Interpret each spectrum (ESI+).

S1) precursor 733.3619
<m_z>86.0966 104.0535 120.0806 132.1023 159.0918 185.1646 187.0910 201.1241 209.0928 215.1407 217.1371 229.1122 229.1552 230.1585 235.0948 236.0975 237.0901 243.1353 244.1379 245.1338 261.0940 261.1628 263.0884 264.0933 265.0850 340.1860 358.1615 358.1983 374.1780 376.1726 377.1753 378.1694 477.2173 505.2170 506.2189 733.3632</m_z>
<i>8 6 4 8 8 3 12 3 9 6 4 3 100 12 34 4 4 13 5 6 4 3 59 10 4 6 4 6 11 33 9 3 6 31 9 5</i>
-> Low-mass fragments fit 159.0918 C10H11N2+, 132.1023 C6H14NO2+, 86.0966 C5H12N+. It comes off at 257 s.

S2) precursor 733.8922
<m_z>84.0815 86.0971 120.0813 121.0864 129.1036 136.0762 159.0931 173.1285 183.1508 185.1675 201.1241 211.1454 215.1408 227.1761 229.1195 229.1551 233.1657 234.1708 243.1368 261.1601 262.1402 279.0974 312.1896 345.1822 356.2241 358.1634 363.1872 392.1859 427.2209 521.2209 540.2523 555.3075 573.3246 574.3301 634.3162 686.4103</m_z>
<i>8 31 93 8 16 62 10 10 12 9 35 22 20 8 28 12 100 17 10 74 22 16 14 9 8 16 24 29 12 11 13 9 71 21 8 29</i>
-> Low-mass fragments fit 136.0762 C8H10NO+, 120.0813 C8H10N+, 86.0971 C5H12N+, 84.0815 C5H10N+. Commonly read as 136.0762 (tyrosine immonium), 120.0813 (phenylalanine immonium), 86.0971 (leucine or isoleucine immonium), though other structures fit. It comes off at 261 s.

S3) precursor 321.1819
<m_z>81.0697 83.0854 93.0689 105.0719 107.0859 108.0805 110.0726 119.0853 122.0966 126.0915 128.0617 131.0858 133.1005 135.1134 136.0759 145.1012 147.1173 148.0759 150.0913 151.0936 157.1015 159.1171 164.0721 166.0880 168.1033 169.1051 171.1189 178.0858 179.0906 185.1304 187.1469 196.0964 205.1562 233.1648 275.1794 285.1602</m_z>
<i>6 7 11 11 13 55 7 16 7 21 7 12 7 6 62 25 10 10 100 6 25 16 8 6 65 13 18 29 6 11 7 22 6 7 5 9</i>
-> C17H25N2O4+; most likely C17H24N2O4 as [M+H]+. No structure assigned. Estimated probability 0.85. It comes off at 274 s.
Peak assignments: 81.0697 = C6H9+; 83.0854 = C6H11+; 107.0859 = C8H11+; 108.0805 = C7H10N+; 119.0853 = C9H11+; 122.0966 = C8H12N+; 126.0915 = C7H12NO+; 131.0858 = C10H11+; 135.1134 = C5H15N2O2+; 136.0759 = C8H10NO+; 145.1012 = C11H13+; 147.1173 = C11H15+; 148.0759 = C9H10NO+; 150.0913 = C9H12NO+; 157.1015 = C12H13+; 159.1171 = C12H15+; 164.0721 = C9H10NO2+; 168.1033 = C9H14NO2+; 178.0858 = C10H12NO2+; 196.0964 = C10H14NO3+; 205.1562 = C9H21N2O3+; 233.1648 = C14H21N2O+ loss of C3H4O3; 285.1602 = C17H21N2O2+ loss of 2 H2O

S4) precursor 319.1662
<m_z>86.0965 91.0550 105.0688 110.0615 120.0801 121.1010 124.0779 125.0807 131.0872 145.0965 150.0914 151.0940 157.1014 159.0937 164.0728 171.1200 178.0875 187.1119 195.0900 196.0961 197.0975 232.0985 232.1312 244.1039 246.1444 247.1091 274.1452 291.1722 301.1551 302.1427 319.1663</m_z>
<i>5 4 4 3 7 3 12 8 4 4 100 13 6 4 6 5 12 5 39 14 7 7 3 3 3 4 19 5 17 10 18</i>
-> C17H23N2O4+; most likely C17H22N2O4 as [M+H]+. No structure assigned. A better scan would help confirm this. Estimated probability 0.82. It comes off at 244 s.
Peak assignments: 86.0965 = C5H12N+; 120.0801 = C8H10N+; 150.0914 = C9H12NO+; 157.1014 = C12H13+; 178.0875 = C10H12NO2+; 187.1119 = C13H15O+; 195.0900 = C10H13NO3+•; 232.0985 = C13H14NO3+ loss of C4H9NO; 274.1452 = C16H20NO3+ loss of CH3NO; 291.1722 = C16H23N2O3+ loss of CO; 301.1551 = C17H21N2O3+ loss of H2O; 319.1663 = C17H23N2O4+ precursor

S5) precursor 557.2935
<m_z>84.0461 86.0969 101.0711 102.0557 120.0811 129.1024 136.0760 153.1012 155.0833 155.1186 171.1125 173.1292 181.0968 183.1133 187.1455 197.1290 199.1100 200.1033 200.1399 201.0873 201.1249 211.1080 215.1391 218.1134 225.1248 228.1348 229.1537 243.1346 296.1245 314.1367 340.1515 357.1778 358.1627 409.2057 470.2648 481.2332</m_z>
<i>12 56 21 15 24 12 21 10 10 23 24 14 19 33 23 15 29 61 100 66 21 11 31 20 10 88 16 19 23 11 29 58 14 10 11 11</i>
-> Low-mass fragments fit 173.1292 C8H17N2O2+, 155.1186 C8H15N2O+, 136.0760 C8H10NO+, 120.0811 C8H10N+, 102.0557 C4H8NO2+, 101.0711 C4H9N2O+, 86.0969 C5H12N+. Commonly read as 136.0760 (tyrosine immonium), 120.0811 (phenylalanine immonium), 86.0969 (leucine or isoleucine immonium), though other structures fit. Tentative formulas, best first: C24H41N6O9+ (100% of fragment height). It comes off at 240 s.

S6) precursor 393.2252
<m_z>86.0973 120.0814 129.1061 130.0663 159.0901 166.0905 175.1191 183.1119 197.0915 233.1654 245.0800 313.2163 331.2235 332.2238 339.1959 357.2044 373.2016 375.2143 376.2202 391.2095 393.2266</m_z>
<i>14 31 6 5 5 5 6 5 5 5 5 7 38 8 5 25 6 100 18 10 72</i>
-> Mass differences fit H2O to 375.2143, 2 H2O to 357.2044. Low-mass fragments fit 120.0814 C8H10N+, 86.0973 C5H12N+. Commonly read as 120.0814 (phenylalanine immonium), though other structures fit. Tentative formulas, best first: C17H33N2O8+ (62% of fragment height). It comes off at 256 s.

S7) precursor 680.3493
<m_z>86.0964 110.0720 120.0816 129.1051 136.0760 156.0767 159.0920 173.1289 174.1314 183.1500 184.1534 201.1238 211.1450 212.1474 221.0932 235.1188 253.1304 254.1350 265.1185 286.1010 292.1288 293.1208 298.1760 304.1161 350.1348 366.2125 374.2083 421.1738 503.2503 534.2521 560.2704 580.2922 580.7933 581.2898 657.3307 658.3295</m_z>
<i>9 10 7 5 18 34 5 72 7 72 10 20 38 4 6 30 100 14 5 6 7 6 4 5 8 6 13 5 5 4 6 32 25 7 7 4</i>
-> Low-mass fragments fit 173.1289 C8H17N2O2+, 156.0767 C6H10N3O2+, 136.0760 C8H10NO+, 120.0816 C8H10N+, 86.0964 C5H12N+. Commonly read as 136.0760 (tyrosine immonium), though other structures fit. It comes off at 238 s.

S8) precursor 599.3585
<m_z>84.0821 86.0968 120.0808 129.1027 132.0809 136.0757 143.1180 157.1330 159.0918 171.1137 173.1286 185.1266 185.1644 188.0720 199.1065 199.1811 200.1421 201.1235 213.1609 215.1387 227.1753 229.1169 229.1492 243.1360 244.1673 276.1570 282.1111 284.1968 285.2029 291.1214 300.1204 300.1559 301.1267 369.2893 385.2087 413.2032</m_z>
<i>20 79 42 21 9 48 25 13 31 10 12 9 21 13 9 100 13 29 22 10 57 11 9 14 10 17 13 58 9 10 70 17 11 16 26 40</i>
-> Low-mass fragments fit 159.0918 C10H11N2+, 132.0809 C9H10N+, 129.1027 C6H13N2O+, 120.0808 C8H10N+, 86.0968 C5H12N+. Commonly read as 159.0918 (tryptophan immonium), 120.0808 (phenylalanine immonium), 86.0968 (leucine or isoleucine immonium), though other structures fit. It comes off at 249 s.

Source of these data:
Species: Kyphosus
Mass spectrometer: maXis
Study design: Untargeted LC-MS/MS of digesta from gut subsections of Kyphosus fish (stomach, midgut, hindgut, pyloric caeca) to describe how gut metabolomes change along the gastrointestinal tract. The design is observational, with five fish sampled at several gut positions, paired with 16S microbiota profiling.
Preparation in this study: Digesta homogenized in 50% MeOH/H2O (1:20 w/v), extracted at 4 C, dried, reconstituted with sulfadimethoxine internal standard. Kinetex polar C18 column, water/acetonitrile with 0.1% formic acid, Bruker maXis HD qToF, ESI positive, DDA.
This injection: extract: 50% MeOH/H2O; gut section: midgut 4; material: gut digesta; method: polar C18, ESI positive, DDA, maXis HD
Study: Fishgut Samples from Kona June 2019
